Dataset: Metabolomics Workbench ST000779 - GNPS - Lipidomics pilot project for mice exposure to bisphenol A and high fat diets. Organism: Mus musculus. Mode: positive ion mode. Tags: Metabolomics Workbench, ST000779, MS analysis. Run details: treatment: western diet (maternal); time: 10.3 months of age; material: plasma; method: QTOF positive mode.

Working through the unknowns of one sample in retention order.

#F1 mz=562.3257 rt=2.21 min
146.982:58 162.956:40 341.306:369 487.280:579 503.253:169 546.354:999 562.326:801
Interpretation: Tentative composition C26H54KNO7P+. This ion alone may not settle the call.

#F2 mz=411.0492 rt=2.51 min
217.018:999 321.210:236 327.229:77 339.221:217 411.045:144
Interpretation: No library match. Tentative formulas, best first: C16H15N2O9S+ (score 0.31, explains 43%).

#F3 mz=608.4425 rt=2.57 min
184.074:232[C9H12O4+•] 195.035:160 203.143:40 219.175:999[C15H23O+] 371.055:170 389.067:93 513.295:88 525.375:191 550.387:392[C35H52NO4+ loss of C2H6N2] 572.370:218 583.246:93 583.272:38 583.386:884
Interpretation: Tentative composition C37H58N3O4+. (p = 0.54)

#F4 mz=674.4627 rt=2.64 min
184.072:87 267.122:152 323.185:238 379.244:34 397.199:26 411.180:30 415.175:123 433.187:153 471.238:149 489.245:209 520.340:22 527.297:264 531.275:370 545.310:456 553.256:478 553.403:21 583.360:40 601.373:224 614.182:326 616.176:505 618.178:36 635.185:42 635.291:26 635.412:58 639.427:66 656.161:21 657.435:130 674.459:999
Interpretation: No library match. No formula scored well. Precursor loses NH3 to 657.435, H2O + NH3 to 639.427.

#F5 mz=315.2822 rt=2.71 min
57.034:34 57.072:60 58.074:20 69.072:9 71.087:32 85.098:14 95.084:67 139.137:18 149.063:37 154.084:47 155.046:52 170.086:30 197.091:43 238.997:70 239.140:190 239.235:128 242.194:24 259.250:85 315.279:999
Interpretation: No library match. No formula scored well. Low-mass fragments fit 57.034 C3H5O+.

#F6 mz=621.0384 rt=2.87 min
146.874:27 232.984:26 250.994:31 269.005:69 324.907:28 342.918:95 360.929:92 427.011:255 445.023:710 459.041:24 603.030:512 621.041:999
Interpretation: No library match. No formula scored well. Precursor loses H2O to 603.030.

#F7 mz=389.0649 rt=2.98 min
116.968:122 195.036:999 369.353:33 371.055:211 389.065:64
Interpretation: Possibly a dimer of the ion at 195.036. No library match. No formula scored well. Precursor loses H2O to 371.055.

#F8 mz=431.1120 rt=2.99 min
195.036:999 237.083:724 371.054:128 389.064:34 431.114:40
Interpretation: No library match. Tentative formulas, best first: C17H23N2O9S+ (score 0.56, explains 90%). If right, neutral C17H22N2O9S, [M+H]+.

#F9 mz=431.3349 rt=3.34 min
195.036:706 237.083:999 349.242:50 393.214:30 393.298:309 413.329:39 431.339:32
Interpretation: Tentative composition C24H47O6+. Some main peaks are unassigned, so the spectrum may be mixed.

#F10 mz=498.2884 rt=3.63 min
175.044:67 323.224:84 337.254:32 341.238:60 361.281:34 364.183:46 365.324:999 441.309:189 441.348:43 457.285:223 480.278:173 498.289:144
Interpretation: Tentative composition C26H44NO6S+. Some main peaks are unassigned, so the spectrum may be mixed.

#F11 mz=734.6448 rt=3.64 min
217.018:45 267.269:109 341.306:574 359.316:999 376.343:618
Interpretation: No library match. Tentative formulas, best first: C41H88N3O5S+ (score 0.10, explains 93%).

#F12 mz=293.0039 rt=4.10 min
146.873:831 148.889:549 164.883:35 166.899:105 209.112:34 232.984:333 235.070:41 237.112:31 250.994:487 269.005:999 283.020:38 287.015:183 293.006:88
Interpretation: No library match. No formula scored well. Precursor loses C2H2O to 250.994, C2H4O2 to 232.984.

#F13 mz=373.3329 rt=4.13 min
57.074:56 71.087:35 281.284:177[C19H37O+ loss of C3H8O3] 299.293:47 311.295:999[C20H39O2+ loss of C2H6O2] 355.320:533[C22H43O3+ loss of H2O] 373.333:211[C22H45O4+ (precursor)]
Interpretation: Ion C22H45O4+, likely [M+H]+ of C22H44O4; structure open. (p = 0.96)

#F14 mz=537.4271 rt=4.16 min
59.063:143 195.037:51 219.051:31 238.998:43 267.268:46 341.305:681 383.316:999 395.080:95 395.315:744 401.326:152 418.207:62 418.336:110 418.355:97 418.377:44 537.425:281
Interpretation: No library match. Tentative formulas, best first: C31H57N2O5+ (score 0.39, explains 69%).

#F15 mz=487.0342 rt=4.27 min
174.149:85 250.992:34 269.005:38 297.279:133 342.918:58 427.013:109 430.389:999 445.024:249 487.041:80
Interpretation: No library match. No formula scored well. Precursor loses C2H2O to 445.024, C2H4O2 to 427.013.

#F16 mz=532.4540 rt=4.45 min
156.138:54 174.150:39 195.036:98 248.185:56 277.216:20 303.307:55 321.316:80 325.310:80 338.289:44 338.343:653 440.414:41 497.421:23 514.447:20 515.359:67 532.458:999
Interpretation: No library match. Tentative formulas, best first: C37H58NO+ (score 0.33, explains 31%); C34H62NOS+ (score 0.20, explains 42%). Low-mass fragments fit 174.150 C9H20NO2+.

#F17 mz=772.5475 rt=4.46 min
184.073:152[C5H15NO4P+] 195.038:10 325.312:13[C21H41O2+] 338.344:14[C22H44NO+] 440.411:9[C27H54NO3+] 515.359:11 532.385:39 532.457:225[C30H62NO6+] 772.550:999[C42H79NO9P+ (precursor)]
Interpretation: A weak lead: PC 34:3;O, C42H78NO9P, [M+H]+. (p = 0.59)

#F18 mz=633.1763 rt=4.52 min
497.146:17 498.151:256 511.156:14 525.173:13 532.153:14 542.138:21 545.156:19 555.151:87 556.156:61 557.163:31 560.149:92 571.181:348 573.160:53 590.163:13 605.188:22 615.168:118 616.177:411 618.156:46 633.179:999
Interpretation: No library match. Tentative formulas, best first: C28H34NaO15+ (score 0.35, explains 93%). Precursor loses H2O to 615.168.

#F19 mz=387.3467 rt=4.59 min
57.073:47 71.087:45 95.086:35 277.288:34 295.301:234[C20H39O+ loss of C3H8O3] 313.310:69[C20H41O2+ loss of C3H6O2] 369.337:999[C23H45O3+ loss of H2O] 387.348:194[C23H47O4+ (precursor)]
Interpretation: Likely the lipid MG 20:0 (C23H46O4, [M+H]+). (p = 0.89)
